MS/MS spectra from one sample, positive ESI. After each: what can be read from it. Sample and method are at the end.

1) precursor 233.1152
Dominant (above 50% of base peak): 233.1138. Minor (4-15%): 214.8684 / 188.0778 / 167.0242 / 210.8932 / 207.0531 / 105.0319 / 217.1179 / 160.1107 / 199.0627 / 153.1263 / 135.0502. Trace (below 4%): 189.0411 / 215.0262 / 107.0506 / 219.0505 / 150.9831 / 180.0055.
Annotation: Tentative composition C12H18NaO3+. This scan alone may not settle the call. Retention 185 s.

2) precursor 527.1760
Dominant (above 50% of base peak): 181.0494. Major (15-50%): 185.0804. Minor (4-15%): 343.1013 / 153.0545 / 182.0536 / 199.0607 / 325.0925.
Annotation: [M+H]+ of C24H30O13; a weak lead is COc1cc(C(=O)OCC2OC(Oc3cc(OC)c(OC)c(OC)c3)C(O)C(O)C2O)cc(OC)c1O or something close to it. Class: Tannins. Estimated probability 0.53. Retention 188 s.
Candidates for C24H30O13 [M+H]+, with the chance of each: COc1cc(C(=O)OCC2OC(Oc3cc(OC)c(OC)c(OC)c3)C(O)C(O)C2O)cc(OC)c1O 0.12; COc1cc(OC)c(OC2OC(COC(=O)c3cc(OC)c(O)c(OC)c3)C(O)C(O)C2O)c(OC)c1 (in silico) 0.04; not listed 0.84
Fragment ions: 343.1013 C15H19O9+ loss of C9H12O4; 325.0925 C15H17O8+; 199.0607 C9H11O5+; 185.0804 C9H13O4+; 181.0494 C9H9O4+; 153.0545 C8H9O3+

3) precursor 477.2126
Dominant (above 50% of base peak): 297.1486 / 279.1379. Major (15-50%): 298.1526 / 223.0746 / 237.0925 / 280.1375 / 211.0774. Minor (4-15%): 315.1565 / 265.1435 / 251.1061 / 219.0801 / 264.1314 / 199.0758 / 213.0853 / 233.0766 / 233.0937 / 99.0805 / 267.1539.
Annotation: Likely formula C25H32O9 ([M+H]+, ion C25H33O9+). This scan alone may not settle the call. Estimated probability 0.90. Retention 189 s.
Fragment ions: 297.1486 C19H21O3+ loss of C6H12O6; 279.1379 C19H19O2+ loss of C6H14O7; 265.1435 C15H21O4+; 251.1061 C17H15O2+; 223.0746 C15H11O2+; 219.0801 C16H11O+; 199.0758 C13H11O2+; 99.0805 C6H11O+

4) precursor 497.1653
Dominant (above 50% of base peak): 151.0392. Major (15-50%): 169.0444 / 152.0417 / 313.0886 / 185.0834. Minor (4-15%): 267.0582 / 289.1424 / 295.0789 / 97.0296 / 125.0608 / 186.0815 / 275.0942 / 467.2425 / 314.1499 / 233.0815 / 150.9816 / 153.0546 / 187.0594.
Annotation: The ion is C23H29O12+. This scan alone may not settle the call. Retention 191 s.

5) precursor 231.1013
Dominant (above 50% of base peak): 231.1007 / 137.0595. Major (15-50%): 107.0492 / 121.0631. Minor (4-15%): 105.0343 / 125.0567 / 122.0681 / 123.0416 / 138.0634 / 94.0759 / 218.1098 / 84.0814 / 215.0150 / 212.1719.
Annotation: Likely formula C14H14O3 ([M+H]+, ion C14H15O3+). This scan alone may not settle the call. Estimated probability 0.84. Retention 193 s.
Candidates for C14H14O3 [M+H]+, with the chance of each: Dihydroresveratrol, Oc1ccc(CCc2cc(O)cc(O)c2)cc1 0.21; not listed 0.79
Fragment ions: 231.1007 precursor; 137.0595 C8H9O2+ loss of C6H6O; 107.0492 C7H7O+ loss of C7H8O2; 105.0343 C7H5O+ loss of C7H10O2

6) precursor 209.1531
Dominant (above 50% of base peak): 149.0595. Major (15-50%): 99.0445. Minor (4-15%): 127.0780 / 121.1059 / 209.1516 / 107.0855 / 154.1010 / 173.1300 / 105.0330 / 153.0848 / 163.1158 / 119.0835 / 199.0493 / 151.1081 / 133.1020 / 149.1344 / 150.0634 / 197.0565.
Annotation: The ion is C13H21O2+. This scan alone may not settle the call. Some main peaks are unassigned, so the spectrum may be mixed. Retention 196 s.

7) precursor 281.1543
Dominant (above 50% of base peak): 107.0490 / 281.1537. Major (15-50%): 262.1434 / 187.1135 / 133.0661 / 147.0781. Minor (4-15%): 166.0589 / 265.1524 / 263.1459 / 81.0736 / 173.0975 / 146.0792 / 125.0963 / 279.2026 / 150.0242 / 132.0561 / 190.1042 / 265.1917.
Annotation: The ion is C19H21O2+. This scan alone may not settle the call. Retention 200 s.

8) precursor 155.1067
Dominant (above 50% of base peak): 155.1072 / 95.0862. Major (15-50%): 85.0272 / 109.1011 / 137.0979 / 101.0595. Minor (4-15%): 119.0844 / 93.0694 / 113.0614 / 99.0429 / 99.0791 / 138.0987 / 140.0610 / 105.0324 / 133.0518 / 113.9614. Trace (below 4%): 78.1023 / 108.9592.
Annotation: Likely formula C9H14O2 ([M+H]+, ion C9H15O2+). Class: Lactones. This scan alone may not settle the call. Estimated probability 0.92. Retention 205 s.
Candidates for C9H14O2 [M+H]+, with the chance of each: Octahydrocoumarin, trans-(-)-, O=C1CCC2CCCCC2O1 0.30; 5-pent-1-enyloxolan-2-one, CCCC=CC1CCC(=O)O1 0.16; 5-(3-methylbut-1-enyl)oxolan-2-one, CC(C)C=CC1CCC(=O)O1 0.04; 5-(2,2-dimethylcyclopropyl)oxolan-2-one, CC1(C)CC1C1CCC(=O)O1 0.03; not listed 0.47
Fragment ions: 155.1072 precursor; 109.1011 C8H13+ loss of CH2O2; 101.0595 C5H9O2+ loss of C4H6; 95.0862 C7H11+ loss of C2H4O2; 93.0694 C7H9+ loss of C2H6O2

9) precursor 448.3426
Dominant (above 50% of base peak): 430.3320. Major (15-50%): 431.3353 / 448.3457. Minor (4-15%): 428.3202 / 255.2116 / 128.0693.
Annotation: The ion is C27H46NO4+. This scan alone may not settle the call. Estimated probability 0.96. Retention 206 s.
Fragment ions: 448.3457 precursor; 430.3320 C27H44NO3+ loss of H2O; 255.2116 C19H27+ loss of C8H19NO4

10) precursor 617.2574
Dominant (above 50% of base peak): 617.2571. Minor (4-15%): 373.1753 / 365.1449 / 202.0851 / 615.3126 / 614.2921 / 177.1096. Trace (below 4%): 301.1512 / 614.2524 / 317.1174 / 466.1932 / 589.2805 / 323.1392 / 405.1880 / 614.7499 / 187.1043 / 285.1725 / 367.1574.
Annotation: Tentative composition C30H42NaO12+. This scan alone may not settle the call. Retention 207 s.

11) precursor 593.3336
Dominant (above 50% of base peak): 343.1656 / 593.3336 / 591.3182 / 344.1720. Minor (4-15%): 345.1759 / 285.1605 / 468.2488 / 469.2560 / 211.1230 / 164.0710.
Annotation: Likely formula C33H44N4O6 ([M+H]+, ion C33H45N4O6+). Class: Tetrapyrroles and derivatives. Estimated probability 0.85. Retention 209 s.
Candidates for C33H44N4O6 [M+H]+, with the chance of each: CCC1=C(C)C(=O)NC1CC1=NC(=Cc2[nH]c(CC3NC(=O)C(CC)C3C)c(C)c2CCC(=O)O)C(CCC(=O)O)=C1C (in silico) 0.12; CCC=C(C)C(Cc1[nH]c(C=C2N=C(CC3NC(=O)C(C)=C3CC)C(C)=C2CCC(=O)O)c(CCC(=O)O)c1C)NC=O 0.04; not listed 0.84
Fragment ions: 593.3336 precursor; 468.2488 C26H34N3O5+ loss of C7H11NO; 344.1720 C19H24N2O4+•; 343.1656 C19H23N2O4+; 285.1605 C17H21N2O2+; 211.1230 C14H15N2+; 164.0710 C9H10NO2+

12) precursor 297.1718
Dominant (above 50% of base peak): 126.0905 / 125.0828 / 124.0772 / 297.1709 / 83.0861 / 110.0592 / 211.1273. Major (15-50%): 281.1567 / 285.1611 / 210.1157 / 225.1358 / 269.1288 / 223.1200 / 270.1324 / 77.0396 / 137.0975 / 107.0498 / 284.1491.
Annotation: Fragments with one fitting formula: 83.0861 C6H11+. No formula scored well. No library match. Retention 210 s.

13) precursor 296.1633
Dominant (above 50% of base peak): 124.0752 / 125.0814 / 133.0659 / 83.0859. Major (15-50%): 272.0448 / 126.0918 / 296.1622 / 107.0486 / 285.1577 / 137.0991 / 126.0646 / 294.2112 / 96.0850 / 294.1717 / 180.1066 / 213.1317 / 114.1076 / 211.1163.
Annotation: Tentative composition C19H22NO2+. This scan alone may not settle the call. Some main peaks are unassigned, so the spectrum may be mixed. Retention 211 s.

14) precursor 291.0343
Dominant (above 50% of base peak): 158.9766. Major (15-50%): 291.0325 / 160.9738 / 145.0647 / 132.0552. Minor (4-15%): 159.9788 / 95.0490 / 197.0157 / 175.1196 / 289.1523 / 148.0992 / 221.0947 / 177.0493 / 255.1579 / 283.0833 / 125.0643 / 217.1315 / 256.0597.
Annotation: Tentative composition C16H13Cl2O+. Estimated probability 0.65. Retention 212 s.
Fragment ions: 291.0325 precursor; 197.0157 C13H6Cl+ loss of C3H7ClO; 158.9766 C7H5Cl2+ loss of C9H8O; 145.0647 C10H9O+ loss of C6H4Cl2; 95.0490 C6H7O+ loss of C10H6Cl2

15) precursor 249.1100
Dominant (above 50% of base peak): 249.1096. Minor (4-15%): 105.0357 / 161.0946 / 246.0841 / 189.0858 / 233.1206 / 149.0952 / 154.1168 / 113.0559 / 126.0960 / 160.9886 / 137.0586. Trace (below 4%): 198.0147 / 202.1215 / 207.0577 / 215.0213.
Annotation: Tentative composition C12H18NaO4+. This scan alone may not settle the call. Retention 212 s.

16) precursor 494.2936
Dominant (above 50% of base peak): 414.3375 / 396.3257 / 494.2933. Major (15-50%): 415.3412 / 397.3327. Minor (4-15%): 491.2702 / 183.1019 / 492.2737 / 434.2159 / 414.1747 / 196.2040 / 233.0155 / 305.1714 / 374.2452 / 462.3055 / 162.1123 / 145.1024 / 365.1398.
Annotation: Likely formula C27H43NO5S ([M+H]+, ion C27H44NO5S+). Estimated probability 0.77. Retention 214 s.
Fragment ions: 494.2933 precursor; 414.3375 C27H44NO2+ loss of SO3; 397.3327 C27H43NO+•; 396.3257 C27H42NO+ loss of H2O4S; 183.1019 C10H15O3+; 162.1123 C7H16NO3+

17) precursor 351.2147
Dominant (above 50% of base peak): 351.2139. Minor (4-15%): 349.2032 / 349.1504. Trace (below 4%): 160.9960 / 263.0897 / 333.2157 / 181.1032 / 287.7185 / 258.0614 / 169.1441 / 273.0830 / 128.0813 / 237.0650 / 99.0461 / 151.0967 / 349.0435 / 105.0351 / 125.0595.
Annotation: Tentative composition C18H32NaO5+. This scan alone may not settle the call. Retention 215 s.

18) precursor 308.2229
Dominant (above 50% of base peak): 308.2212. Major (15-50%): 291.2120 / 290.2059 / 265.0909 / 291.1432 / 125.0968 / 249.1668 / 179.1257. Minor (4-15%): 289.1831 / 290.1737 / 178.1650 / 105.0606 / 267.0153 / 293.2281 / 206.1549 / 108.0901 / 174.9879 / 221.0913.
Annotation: The ion is C18H30NO3+. This scan alone may not settle the call. Some main peaks are unassigned, so the spectrum may be mixed. Retention 215 s.

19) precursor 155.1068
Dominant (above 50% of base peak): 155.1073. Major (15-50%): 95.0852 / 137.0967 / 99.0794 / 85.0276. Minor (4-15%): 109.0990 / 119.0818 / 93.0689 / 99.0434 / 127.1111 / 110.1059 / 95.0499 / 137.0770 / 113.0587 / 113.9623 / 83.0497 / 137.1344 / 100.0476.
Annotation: The ion is C9H15O2+. This scan alone may not settle the call. Estimated probability 0.98. Retention 216 s.
Candidates for C9H14O2 [M+H]+, with the chance of each: Octahydrocoumarin, trans-(-)-, O=C1CCC2CCCCC2O1 0.12; 5-methyl-1-oxaspiro[3.5]nonan-2-one, CC1CCCCC12CC(=O)O2 0.07; 5-pentyl-3H-furan-2-one, CCCCCC1=CCC(=O)O1 0.06; not listed 0.75
Fragment ions: 155.1073 precursor; 137.0967 C9H13O+ loss of H2O; 127.1111 C8H15O+ loss of CO; 113.0587 C6H9O2+ loss of C3H6; 99.0794 C6H11O+ loss of C3H4O; 99.0434 C5H7O2+ loss of C4H8; 95.0852 C7H11+ loss of C2H4O2; 95.0499 C6H7O+ loss of C3H8O; 85.0276 C4H5O2+ loss of C5H10; 83.0497 C5H7O+ loss of C4H8O

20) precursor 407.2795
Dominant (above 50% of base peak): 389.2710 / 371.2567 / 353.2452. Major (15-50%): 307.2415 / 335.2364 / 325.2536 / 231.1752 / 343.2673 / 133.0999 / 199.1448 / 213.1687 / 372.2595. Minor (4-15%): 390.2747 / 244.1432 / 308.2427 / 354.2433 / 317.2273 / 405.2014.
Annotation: Likely formula C24H38O5 ([M+H]+, ion C24H39O5+). Retention 216 s.

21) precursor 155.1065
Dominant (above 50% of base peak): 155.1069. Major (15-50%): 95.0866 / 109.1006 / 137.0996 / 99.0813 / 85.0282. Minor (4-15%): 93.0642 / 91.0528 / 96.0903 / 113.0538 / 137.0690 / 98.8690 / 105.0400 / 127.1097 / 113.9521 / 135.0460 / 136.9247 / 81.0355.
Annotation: The ion is C9H15O2+. This scan alone may not settle the call. Retention 217 s.

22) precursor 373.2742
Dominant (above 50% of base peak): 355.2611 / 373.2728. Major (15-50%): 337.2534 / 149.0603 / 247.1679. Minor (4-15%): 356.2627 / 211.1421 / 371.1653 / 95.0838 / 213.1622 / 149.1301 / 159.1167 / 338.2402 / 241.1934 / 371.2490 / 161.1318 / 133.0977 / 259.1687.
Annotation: The ion is C24H37O3+. Retention 218 s.

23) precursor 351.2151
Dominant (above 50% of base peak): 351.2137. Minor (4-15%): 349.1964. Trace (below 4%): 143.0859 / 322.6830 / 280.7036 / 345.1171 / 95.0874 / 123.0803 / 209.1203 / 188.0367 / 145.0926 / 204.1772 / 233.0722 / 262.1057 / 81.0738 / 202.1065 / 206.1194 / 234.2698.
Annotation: Fragments with one fitting formula: 143.0859 C11H11+, 123.0803 C8H11O+. No formula scored well. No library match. Retention 218 s.

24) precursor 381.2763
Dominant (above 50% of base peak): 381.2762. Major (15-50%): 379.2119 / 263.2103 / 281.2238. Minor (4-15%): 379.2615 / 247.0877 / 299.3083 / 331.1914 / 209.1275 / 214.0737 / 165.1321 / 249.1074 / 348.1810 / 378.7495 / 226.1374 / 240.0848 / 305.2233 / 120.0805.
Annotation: Fragments with one fitting formula: 120.0805 C8H10N+. No formula scored well. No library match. Retention 219 s.

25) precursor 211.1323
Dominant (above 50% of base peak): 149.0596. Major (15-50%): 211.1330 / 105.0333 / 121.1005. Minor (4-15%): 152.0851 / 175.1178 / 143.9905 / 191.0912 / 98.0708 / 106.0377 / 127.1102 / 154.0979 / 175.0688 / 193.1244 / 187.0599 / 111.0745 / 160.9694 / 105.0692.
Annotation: Likely formula C12H18O3 ([M+H]+, ion C12H19O3+). This scan alone may not settle the call. Estimated probability 0.89. Retention 220 s.
Fragment ions: 211.1330 precursor; 149.0596 C9H9O2+ loss of C3H10O; 121.1005 C9H13+ loss of C3H6O3; 105.0692 C8H9+ loss of C4H10O3; 105.0333 C7H5O+ loss of C5H14O2

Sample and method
Species: Homo sapiens
Instrument: maXis
Material: feces
Title: Danone fermentation study
Keywords: fecal, fermentation, fermented foods
